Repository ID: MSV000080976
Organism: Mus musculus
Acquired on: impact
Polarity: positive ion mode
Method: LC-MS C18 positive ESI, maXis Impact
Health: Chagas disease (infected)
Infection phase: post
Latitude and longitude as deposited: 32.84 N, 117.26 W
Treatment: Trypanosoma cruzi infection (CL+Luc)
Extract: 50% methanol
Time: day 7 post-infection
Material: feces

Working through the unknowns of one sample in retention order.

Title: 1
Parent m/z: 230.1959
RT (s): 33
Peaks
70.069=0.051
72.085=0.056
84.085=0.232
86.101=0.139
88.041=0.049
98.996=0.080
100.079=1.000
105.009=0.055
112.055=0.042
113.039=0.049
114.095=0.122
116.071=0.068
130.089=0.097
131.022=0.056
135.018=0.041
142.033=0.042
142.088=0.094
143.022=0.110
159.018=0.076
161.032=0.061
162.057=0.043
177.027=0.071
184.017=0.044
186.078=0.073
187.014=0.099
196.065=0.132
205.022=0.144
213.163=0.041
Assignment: No confident formula. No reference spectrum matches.

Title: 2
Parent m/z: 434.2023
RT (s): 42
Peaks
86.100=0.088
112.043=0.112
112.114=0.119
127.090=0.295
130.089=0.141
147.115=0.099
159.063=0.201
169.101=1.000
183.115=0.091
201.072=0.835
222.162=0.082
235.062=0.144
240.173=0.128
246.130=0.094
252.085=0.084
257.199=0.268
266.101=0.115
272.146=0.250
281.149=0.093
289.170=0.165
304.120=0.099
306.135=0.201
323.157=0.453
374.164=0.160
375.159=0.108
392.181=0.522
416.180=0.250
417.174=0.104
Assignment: Losses from the precursor: NH3 to 417.174. Fragments with one fitting formula: 112.114 C7H14N+. No confident formula. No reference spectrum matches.

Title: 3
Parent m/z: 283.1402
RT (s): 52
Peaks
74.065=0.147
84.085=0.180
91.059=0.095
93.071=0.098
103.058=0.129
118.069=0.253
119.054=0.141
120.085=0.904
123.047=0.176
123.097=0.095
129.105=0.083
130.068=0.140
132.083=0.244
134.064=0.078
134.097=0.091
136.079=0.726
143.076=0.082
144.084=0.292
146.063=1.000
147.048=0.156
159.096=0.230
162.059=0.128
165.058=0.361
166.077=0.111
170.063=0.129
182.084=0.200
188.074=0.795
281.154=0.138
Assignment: Fragments with one fitting formula: 93.071 C7H9+. No confident formula. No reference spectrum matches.

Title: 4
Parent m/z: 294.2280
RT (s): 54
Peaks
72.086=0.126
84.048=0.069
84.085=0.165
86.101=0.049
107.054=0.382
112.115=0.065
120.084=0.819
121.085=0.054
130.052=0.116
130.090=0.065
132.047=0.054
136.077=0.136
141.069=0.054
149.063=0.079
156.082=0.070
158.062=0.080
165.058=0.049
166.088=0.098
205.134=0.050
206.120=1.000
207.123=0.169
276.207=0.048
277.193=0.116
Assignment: No confident formula. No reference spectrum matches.

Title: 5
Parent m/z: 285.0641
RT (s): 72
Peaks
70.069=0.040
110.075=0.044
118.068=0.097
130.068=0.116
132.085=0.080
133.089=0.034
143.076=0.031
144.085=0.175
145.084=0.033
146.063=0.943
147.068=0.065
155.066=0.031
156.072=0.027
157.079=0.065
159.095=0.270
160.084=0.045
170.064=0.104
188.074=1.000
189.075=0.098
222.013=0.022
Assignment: Ion formula probably C11H14N2O5P+. Some main peaks are unassigned, so the spectrum may be mixed.

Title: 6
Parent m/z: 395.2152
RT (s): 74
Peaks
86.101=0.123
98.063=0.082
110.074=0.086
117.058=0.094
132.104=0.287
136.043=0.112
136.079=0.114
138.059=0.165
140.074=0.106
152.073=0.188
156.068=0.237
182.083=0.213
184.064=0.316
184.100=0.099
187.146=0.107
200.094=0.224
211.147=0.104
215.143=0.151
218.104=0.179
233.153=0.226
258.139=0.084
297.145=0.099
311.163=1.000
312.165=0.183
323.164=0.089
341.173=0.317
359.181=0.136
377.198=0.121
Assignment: Likely calcium adduct ion: CaC15H37N3O4S+. (p = 0.63)

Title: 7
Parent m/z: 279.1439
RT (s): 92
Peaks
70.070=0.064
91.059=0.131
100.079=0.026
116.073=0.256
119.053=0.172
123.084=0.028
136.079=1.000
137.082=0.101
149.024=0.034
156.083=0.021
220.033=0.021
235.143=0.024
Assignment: Ion formula probably C12H23O7+. This spectrum alone may not be enough to confirm it. Some main peaks are unassigned, so the spectrum may be mixed.

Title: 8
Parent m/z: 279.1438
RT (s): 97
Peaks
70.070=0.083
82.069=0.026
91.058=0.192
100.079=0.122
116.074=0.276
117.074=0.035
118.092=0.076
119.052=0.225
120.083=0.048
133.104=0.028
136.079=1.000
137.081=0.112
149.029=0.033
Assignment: Ion formula probably C12H23O7+. This spectrum alone may not be enough to confirm it. Some main peaks are unassigned, so the spectrum may be mixed.

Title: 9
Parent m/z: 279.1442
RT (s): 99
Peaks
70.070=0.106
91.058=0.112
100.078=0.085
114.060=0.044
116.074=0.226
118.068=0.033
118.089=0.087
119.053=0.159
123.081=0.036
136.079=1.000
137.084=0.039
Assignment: Ion formula probably C12H23O7+. This spectrum alone may not be enough to confirm it. Some main peaks are unassigned, so the spectrum may be mixed.

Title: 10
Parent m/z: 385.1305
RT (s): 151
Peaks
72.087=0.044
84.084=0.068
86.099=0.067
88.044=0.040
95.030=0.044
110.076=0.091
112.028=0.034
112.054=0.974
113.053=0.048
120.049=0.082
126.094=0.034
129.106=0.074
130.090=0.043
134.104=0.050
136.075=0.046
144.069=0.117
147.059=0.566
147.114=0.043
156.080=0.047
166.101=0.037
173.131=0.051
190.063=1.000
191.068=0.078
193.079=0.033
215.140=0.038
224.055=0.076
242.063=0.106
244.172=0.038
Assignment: No confident formula. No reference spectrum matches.

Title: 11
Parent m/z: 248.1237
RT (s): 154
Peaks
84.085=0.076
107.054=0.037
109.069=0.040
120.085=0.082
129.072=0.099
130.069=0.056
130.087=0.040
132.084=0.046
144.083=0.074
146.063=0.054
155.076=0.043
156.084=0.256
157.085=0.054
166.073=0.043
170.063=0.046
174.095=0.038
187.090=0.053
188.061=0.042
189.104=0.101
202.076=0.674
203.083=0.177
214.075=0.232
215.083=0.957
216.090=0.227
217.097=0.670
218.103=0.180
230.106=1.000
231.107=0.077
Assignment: Reads as metal adduct ion. (p = 0.51)

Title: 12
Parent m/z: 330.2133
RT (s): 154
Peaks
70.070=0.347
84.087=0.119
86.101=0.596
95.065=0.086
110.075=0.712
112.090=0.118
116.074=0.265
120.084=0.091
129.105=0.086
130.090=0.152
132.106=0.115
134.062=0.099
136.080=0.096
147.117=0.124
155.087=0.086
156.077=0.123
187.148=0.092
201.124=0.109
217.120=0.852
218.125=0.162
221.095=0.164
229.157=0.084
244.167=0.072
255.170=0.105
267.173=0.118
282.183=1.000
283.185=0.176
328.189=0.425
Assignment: No confident formula. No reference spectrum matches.

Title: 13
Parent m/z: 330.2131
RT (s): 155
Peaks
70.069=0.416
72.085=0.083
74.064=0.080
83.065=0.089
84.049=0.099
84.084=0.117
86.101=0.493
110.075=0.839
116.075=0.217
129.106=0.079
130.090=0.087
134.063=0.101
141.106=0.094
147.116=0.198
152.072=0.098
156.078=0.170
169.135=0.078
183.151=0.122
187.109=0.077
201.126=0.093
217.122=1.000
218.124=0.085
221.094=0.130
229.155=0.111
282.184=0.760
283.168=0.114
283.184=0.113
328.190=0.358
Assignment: Ion formula probably C14H28N5O4+. This spectrum alone may not be enough to confirm it. Some main peaks are unassigned, so the spectrum may be mixed.

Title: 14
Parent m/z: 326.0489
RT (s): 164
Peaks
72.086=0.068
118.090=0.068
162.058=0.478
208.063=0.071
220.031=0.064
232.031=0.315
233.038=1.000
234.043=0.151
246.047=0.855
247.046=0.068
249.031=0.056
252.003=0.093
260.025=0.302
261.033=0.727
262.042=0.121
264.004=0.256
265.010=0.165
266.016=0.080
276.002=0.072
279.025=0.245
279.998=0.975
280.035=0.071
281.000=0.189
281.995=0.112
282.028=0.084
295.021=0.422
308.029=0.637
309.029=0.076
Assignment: Candidate ion formulas, none certain: C17H10ClFN3O+ 0.18. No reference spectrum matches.

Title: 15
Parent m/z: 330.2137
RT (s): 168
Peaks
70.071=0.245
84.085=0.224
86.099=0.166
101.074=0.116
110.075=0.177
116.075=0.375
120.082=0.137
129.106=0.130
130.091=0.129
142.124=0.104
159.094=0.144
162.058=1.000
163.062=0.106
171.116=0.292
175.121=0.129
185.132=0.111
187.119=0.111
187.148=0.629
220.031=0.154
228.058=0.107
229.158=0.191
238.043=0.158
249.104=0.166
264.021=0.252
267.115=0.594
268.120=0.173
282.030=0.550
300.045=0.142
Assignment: Fragments with one fitting formula: 120.082 C8H10N+. No confident formula. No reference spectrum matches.

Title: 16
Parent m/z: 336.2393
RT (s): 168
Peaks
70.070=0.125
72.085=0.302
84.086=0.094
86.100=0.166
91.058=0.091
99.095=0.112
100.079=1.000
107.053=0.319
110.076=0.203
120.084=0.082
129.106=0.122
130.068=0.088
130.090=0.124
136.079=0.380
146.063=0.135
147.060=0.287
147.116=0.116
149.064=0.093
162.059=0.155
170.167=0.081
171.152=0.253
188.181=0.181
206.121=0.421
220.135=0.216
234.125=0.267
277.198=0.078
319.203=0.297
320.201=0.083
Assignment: Fragments with one fitting formula: 171.152 C9H19N2O+. No confident formula. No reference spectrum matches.

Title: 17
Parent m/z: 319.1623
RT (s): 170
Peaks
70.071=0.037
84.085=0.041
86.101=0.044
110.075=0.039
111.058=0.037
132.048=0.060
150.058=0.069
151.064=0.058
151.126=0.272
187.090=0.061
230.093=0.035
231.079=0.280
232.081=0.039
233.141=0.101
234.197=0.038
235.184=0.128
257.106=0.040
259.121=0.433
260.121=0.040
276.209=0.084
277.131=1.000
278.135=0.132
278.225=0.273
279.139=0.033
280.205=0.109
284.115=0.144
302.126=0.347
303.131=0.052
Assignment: Reads as metal adduct ion. (p = 0.55)

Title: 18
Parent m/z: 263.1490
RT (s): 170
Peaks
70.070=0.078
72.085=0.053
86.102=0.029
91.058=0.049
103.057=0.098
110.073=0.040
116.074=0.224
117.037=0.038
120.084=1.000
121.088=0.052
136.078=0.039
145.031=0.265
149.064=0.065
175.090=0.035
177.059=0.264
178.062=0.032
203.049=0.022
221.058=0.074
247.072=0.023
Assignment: Ion formula probably C12H23O6+. This spectrum alone may not be enough to confirm it. Some main peaks are unassigned, so the spectrum may be mixed.

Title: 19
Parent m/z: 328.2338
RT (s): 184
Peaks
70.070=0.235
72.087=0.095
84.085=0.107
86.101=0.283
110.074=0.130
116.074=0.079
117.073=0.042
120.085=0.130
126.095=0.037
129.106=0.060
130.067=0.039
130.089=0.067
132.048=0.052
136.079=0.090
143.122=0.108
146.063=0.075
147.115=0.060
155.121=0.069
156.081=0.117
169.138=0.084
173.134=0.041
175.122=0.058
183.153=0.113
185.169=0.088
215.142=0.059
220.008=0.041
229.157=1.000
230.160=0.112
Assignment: Ion formula probably C14H34NO7+. This spectrum alone may not be enough to confirm it. Some main peaks are unassigned, so the spectrum may be mixed.
